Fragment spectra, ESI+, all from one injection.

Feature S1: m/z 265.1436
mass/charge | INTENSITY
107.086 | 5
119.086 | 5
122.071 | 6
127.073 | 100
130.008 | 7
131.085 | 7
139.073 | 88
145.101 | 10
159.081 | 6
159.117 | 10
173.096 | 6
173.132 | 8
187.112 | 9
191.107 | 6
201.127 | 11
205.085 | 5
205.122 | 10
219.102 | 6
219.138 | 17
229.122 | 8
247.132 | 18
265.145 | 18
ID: Ion formula C15H21O4+; adduct and structure open. Some main peaks are unassigned, so the spectrum may be mixed. RT 71 s.

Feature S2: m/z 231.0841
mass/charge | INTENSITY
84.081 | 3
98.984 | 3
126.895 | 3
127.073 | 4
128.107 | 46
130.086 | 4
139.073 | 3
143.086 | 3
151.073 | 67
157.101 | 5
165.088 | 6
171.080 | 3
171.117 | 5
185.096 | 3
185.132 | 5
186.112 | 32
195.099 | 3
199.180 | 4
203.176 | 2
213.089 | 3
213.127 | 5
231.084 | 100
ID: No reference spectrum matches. No formula scored well. Small ions: 171.117 C13H15+, 157.101 C12H13+. RT 77 s.

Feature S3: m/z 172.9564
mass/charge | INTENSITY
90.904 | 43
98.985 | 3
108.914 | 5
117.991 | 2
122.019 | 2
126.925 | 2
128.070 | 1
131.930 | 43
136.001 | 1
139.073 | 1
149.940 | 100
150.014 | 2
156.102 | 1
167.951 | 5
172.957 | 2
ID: Likely inorganic or metal-containing ion. RT 78 s.

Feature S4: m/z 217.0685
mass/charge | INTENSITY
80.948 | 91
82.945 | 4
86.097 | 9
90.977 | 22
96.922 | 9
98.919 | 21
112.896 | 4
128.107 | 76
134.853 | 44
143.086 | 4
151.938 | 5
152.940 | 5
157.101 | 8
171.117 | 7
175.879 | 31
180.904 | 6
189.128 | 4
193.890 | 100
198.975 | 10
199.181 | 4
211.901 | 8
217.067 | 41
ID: Likely inorganic or metal-containing ion. This scan alone may not settle the call. RT 68 s.

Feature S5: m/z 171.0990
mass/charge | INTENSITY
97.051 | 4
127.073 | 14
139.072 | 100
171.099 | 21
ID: Likely 2-N-(methoxymethyl)-1,3,5-triazine-2,4,6-triamine, COCNc1nc(N)nc(N)n1 (C5H10N6O, [M+H]+). Likely class: Triazines. RT 78 s.
Chance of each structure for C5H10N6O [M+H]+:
- 2-N-(methoxymethyl)-1,3,5-triazine-2,4,6-triamine, COCNc1nc(N)nc(N)n1, p=0.72
- other, p=0.28

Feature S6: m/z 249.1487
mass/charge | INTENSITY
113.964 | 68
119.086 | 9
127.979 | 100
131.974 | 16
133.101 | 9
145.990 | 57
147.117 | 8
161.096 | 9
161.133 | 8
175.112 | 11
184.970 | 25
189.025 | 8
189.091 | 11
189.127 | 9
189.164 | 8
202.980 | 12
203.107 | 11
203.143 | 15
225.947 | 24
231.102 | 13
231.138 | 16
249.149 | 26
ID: Ion formula probably C15H21O3+. Some main peaks are unassigned, so the spectrum may be mixed. RT 71 s.

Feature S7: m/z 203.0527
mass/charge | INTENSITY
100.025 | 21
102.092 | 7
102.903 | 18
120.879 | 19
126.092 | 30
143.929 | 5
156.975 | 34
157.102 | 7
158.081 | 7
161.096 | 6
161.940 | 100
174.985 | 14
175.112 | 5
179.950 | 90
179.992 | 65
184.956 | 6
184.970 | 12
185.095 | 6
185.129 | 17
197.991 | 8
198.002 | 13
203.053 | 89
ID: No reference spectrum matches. No formula scored well. RT 72 s.

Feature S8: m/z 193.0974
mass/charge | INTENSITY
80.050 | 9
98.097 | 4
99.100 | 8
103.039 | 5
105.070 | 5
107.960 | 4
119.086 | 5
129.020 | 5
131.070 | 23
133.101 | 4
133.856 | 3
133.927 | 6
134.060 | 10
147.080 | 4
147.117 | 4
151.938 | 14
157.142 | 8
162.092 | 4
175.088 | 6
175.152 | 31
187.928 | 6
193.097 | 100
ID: Ion formula C10H13N2O2+; adduct and structure open. This scan alone may not settle the call. RT 76 s.

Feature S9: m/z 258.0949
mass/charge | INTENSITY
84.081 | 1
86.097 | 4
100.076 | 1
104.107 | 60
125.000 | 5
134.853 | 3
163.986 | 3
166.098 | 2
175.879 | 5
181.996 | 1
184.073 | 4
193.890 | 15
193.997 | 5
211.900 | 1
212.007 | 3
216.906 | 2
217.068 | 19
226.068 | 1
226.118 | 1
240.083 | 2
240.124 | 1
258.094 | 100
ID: [M+Na]+ of C9H17NO6; a weak lead is Methyl 2-acetamido-2-deoxy-glucopyranoside, COC1OC(CO)C(O)C(O)C1NC(C)=O or something close to it. Likely class: Organooxygen compounds. Another ion of the same compound would help confirm this. RT 78 s.
Peak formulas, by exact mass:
- 258.094 precursor
- 217.068 C7H14NaO6+ (C2H3N lost)
- 104.107 C5H14NO+
- 86.097 C5H12N+

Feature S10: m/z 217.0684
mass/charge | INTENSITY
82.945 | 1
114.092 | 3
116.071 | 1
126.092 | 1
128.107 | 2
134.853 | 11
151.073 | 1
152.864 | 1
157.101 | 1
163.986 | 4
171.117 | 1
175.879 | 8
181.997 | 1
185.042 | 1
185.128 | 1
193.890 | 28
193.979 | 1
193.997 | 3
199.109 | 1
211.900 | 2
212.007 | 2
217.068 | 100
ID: Likely inorganic or metal-containing ion. This scan alone may not settle the call. RT 75 s.

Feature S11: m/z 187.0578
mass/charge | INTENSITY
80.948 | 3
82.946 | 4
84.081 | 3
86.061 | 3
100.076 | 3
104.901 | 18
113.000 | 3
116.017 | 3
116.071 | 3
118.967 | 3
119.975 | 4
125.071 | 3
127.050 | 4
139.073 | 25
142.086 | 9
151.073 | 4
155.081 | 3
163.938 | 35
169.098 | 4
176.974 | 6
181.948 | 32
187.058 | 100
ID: Ion formula probably C6H12NaO5+. This scan alone may not settle the call. RT 79 s.

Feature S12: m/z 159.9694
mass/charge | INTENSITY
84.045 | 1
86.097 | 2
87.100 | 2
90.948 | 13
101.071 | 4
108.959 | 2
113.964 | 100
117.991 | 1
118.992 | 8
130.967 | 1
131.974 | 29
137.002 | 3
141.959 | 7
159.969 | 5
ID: Likely inorganic or metal-containing ion. RT 68 s.

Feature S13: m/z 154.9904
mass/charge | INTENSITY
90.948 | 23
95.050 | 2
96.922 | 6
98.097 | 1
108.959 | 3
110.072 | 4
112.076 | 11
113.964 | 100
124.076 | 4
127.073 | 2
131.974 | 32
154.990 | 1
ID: Likely inorganic or metal-containing ion. RT 68 s.

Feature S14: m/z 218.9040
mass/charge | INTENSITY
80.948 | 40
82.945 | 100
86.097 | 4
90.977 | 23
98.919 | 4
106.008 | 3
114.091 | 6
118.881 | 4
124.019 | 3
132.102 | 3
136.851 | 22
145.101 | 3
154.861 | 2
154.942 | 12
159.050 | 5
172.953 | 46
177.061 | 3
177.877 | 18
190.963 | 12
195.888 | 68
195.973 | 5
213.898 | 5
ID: Likely inorganic or metal-containing ion. RT 67 s.

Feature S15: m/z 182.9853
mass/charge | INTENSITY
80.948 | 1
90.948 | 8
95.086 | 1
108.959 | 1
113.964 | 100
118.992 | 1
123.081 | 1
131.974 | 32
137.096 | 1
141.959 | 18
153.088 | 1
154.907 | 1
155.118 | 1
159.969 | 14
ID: Likely inorganic or metal-containing ion. RT 74 s.

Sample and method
Source given for the study: environmental samples
MS platform: Q Exactive
Preparation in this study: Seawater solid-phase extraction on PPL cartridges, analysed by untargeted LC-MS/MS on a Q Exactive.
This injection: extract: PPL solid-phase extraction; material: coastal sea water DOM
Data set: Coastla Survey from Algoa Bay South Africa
